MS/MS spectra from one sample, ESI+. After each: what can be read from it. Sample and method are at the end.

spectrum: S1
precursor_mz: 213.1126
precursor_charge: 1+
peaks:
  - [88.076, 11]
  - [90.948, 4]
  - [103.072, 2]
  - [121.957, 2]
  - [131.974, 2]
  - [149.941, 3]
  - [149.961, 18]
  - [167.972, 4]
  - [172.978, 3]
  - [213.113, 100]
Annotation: Likely inorganic or metal-containing ion. Confidence 0.80. tR 16.8 min.

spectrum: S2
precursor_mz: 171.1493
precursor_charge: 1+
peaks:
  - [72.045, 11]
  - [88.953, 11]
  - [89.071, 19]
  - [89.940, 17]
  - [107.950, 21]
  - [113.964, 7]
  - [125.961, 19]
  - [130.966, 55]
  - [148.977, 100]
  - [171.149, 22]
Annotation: Tentative composition C9H19N2O+. Much of the strong signal is not assigned to this ion. tR 16.3 min.

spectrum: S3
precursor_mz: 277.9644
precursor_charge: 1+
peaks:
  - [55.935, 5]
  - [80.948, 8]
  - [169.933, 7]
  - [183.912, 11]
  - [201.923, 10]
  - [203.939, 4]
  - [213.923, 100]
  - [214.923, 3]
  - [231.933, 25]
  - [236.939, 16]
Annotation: Likely inorganic or metal-containing ion. Confidence 0.80. tR 16.6 min.

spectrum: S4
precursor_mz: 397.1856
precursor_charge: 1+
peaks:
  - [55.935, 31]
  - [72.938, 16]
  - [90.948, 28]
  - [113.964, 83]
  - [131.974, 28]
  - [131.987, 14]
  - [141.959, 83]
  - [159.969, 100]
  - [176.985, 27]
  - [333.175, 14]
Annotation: Reads as iron adduct ion (FeC16H37O7+). Confidence 0.76. tR 16.7 min.

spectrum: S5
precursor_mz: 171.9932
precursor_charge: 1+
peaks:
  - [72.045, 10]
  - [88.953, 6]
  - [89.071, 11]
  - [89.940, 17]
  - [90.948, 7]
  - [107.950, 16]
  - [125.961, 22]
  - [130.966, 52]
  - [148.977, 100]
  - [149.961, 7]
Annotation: Likely inorganic or metal-containing ion. Confidence 0.80. tR 16.4 min.

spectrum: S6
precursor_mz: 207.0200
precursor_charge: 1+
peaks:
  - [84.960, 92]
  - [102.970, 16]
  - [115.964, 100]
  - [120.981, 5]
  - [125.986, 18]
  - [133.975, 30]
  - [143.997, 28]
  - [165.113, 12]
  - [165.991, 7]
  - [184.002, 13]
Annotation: Likely inorganic or metal-containing ion. Confidence 0.80. tR 16.1 min.

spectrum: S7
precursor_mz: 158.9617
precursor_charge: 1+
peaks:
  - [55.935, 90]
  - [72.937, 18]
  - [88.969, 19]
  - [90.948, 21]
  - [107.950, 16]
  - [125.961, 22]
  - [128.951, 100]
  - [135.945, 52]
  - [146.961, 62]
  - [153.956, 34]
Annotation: Likely inorganic or metal-containing ion. Confidence 0.80. tR 16.8 min.

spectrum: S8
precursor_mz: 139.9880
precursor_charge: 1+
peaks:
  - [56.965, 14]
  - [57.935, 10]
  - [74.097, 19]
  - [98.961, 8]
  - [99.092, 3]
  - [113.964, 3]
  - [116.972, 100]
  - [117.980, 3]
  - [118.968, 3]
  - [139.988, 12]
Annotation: Reads as nickel adduct ion (NiC4H6N2+). Confidence 0.60. tR 16.6 min.

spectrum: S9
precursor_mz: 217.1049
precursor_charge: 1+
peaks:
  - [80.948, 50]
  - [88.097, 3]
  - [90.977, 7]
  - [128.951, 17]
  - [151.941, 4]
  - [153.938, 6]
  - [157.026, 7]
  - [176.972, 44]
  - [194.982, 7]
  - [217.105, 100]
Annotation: Likely inorganic or metal-containing ion. Confidence 0.80. tR 16.6 min.

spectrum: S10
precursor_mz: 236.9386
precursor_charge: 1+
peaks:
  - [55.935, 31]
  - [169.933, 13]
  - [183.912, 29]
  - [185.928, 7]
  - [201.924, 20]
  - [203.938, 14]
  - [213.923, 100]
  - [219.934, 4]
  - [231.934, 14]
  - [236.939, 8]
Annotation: Likely inorganic or metal-containing ion. Confidence 0.80. tR 16.2 min.

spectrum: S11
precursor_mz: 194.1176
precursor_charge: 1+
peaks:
  - [58.066, 16, "C3H8N+"]
  - [107.049, 2, "C7H7O+ (loss of C4H9NO)"]
  - [116.968, 2]
  - [130.967, 4]
  - [135.044, 52, "C8H7O2+ (loss of C3H9N)"]
  - [136.048, 2]
  - [148.977, 5]
  - [194.118, 100, "precursor"]
Annotation: Tentatively (4-carboxyphenyl)methyl-trimethylazanium, C[N+](C)(C)Cc1ccc(C(=O)O)cc1 (C11H16NO2, [M]+). Confidence 0.57. tR 16.4 min.
Structure candidates for C11H16NO2 [M]+, most likely first: (4-carboxyphenyl)methyl-trimethylazanium, C[N+](C)(C)Cc1ccc(C(=O)O)cc1: 0.57; (3-carboxyphenyl)methyl-trimethylazanium, C[N+](C)(C)Cc1cccc(C(=O)O)c1: 0.06; other: 0.37

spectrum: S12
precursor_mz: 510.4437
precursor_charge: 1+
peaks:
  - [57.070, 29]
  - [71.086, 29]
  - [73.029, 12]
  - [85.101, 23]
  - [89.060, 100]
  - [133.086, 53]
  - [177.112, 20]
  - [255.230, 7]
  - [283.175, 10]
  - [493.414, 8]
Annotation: No confident formula. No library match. tR 16.7 min.

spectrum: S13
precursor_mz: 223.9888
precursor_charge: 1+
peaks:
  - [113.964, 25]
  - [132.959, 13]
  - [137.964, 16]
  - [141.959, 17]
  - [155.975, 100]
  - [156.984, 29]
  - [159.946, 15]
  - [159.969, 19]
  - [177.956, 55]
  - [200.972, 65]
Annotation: Likely inorganic or metal-containing ion. Confidence 0.80. tR 16.8 min.

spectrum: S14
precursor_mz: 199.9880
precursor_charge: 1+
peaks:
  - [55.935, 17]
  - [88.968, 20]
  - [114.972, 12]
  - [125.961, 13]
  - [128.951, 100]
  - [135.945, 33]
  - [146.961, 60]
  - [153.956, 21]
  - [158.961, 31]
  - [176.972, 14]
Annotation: Likely inorganic or metal-containing ion. Confidence 0.80. tR 16.8 min.

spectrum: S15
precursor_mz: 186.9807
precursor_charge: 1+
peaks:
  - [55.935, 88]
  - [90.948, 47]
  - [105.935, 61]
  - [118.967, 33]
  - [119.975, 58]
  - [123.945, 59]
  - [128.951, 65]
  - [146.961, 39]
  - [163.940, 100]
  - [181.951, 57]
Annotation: Likely inorganic or metal-containing ion. Confidence 0.80. tR 16.3 min.

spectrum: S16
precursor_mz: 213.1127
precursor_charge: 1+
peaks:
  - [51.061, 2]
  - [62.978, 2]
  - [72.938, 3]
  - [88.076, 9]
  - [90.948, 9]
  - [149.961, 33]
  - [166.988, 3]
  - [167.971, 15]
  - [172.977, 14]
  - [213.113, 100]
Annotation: Likely inorganic or metal-containing ion. Confidence 0.80. tR 16.1 min.

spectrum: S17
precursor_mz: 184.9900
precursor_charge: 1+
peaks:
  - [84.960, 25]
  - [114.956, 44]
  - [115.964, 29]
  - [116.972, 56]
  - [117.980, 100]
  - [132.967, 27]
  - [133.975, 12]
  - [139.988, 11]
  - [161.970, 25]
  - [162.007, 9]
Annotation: Likely inorganic or metal-containing ion. Confidence 0.80. tR 16.1 min.

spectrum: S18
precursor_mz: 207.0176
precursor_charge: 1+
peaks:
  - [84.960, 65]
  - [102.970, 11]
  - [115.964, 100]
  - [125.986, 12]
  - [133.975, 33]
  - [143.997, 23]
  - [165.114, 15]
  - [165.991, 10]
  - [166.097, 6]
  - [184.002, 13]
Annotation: Likely inorganic or metal-containing ion. Confidence 0.80. tR 16.8 min.

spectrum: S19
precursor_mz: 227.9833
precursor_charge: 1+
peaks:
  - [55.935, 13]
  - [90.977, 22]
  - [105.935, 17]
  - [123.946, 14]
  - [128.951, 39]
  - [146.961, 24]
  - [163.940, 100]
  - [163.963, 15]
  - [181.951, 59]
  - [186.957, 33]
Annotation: Likely inorganic or metal-containing ion. Confidence 0.80. tR 16.5 min.

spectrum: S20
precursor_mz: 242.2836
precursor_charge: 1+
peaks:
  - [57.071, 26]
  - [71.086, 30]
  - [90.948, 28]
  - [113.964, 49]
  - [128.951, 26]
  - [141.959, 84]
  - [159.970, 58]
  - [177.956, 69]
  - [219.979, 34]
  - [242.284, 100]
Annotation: Tentative composition C16H36N+. Much of the strong signal is not assigned to this ion. tR 16.5 min.

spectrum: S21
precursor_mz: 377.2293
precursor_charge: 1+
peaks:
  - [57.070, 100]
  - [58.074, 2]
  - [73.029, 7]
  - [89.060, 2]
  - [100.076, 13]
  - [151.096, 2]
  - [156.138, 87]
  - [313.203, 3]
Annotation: Ranked ion formulas (unconfirmed): C17H33N2O7+, score 0.56. Assuming C17H33N2O7+: fragment formulas: 156.138 C9H18NO+, 100.076 C5H10NO+, 73.029 C3H5O2+, 57.070 C4H9+. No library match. tR 16.7 min.

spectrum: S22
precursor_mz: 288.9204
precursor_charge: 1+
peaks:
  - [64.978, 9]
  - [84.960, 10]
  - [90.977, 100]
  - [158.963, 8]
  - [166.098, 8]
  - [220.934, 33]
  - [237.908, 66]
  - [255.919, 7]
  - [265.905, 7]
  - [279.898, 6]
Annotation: Likely inorganic or metal-containing ion. Confidence 0.80. tR 16.4 min.

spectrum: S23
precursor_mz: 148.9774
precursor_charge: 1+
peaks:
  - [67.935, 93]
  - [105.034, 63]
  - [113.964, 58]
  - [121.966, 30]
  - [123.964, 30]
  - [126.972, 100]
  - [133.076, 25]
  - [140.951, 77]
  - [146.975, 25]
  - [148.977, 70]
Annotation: Likely inorganic or metal-containing ion. Confidence 0.80. tR 16.6 min.

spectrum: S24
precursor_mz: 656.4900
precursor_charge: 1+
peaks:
  - [57.070, 26, "C4H9+"]
  - [71.086, 14, "C5H11+"]
  - [73.029, 100, "C3H5O2+"]
  - [85.101, 11, "C6H13+"]
  - [89.060, 60, "C4H9O2+"]
  - [133.087, 30, "C6H13O3+"]
  - [159.901, 8]
  - [177.113, 8, "C8H17O4+"]
  - [195.784, 7]
  - [601.295, 7]
Annotation: Likely formula C33H66O11 ([M+NH4]+, ion C33H70NO11+). This scan alone may not settle the call. Confidence 0.76. tR 16.8 min.

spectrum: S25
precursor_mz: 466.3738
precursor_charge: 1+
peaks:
  - [57.070, 38, "C4H9+"]
  - [71.086, 26, "C5H11+"]
  - [73.029, 59, "C3H5O2+"]
  - [85.101, 22, "C6H13+"]
  - [89.060, 100]
  - [133.086, 62]
  - [239.148, 40, "C10H23O6+"]
  - [323.785, 5]
  - [397.259, 5]
  - [421.352, 26, "C23H49O6+ (loss of CH3NO)"]
Annotation: Likely formula C24H48O7 ([M+NH4]+, ion C24H52NO7+). Class: Carboxylic acids and derivatives. This scan alone may not settle the call. Confidence 0.82. tR 16.4 min.
Structure candidates for C24H48O7 [M+NH4]+, most likely first: CCCCCCCCCCCCCC(=O)OCCOCCOCCOCCOCCO: 0.06; CCCCCCCCCCCCCOCCOCCOCCOCCOCCOC=O (in silico): 0.05; CCCCCCCCCCCCOCCOCCOCCOCCOCCOC(C)=O: 0.03; other: 0.86

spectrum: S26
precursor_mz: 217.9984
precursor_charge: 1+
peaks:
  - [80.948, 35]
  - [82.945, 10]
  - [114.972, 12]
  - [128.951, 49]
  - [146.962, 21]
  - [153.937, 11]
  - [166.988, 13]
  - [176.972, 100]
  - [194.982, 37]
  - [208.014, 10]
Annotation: Likely inorganic or metal-containing ion. Confidence 0.80. tR 16.5 min.

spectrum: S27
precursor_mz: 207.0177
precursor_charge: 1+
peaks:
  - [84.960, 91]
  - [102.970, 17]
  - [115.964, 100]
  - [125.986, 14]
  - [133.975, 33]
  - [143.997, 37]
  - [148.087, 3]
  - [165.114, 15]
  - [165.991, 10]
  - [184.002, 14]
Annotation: Likely inorganic or metal-containing ion. Confidence 0.80. tR 16.5 min.

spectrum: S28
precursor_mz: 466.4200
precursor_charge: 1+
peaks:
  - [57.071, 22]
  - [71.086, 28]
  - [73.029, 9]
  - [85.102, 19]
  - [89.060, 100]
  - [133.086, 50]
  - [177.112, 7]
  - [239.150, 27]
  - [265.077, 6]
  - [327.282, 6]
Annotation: No confident formula. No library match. tR 16.8 min.

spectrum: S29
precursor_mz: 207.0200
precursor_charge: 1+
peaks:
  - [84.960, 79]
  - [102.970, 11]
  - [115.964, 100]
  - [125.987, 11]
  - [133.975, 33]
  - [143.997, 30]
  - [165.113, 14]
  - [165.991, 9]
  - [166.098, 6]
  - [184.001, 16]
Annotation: Likely inorganic or metal-containing ion. Confidence 0.80. tR 16.6 min.

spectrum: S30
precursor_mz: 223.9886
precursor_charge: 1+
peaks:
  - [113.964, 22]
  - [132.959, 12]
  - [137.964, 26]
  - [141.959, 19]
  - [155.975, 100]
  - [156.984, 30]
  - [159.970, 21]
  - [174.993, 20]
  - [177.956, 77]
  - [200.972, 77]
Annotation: Likely inorganic or metal-containing ion. Confidence 0.80. tR 16.3 min.

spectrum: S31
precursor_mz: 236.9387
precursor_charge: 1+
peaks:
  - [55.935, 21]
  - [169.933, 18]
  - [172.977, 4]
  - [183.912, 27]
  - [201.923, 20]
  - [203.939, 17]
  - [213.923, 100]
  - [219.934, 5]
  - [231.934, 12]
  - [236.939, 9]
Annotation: Likely inorganic or metal-containing ion. Confidence 0.80. tR 16.8 min.

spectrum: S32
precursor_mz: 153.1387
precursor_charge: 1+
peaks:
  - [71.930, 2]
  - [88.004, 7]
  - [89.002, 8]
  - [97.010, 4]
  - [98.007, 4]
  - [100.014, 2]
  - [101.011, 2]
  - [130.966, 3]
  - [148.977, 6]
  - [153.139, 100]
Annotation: Tentative composition C9H17N2+. Another ion of the same compound would help confirm this. tR 16.8 min.

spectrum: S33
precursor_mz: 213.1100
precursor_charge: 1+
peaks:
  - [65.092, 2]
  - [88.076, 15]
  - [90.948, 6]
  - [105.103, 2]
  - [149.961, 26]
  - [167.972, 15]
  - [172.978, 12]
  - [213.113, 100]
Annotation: Likely inorganic or metal-containing ion. Confidence 0.80. tR 16.3 min.

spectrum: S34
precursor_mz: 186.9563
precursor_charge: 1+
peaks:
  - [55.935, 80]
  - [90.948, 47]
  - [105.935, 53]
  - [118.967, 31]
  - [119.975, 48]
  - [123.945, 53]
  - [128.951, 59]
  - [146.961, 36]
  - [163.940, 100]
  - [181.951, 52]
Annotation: Likely inorganic or metal-containing ion. Confidence 0.80. tR 16.2 min.

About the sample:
Mass spectrometer: Q-Exactive plus
Study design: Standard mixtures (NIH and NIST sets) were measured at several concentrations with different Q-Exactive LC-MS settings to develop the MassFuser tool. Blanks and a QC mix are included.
Run type: standard
Dose: 0.001 relative concentration
Method: MS1 resolution 17K, TOP8
Material: NIST standard mixture
Title: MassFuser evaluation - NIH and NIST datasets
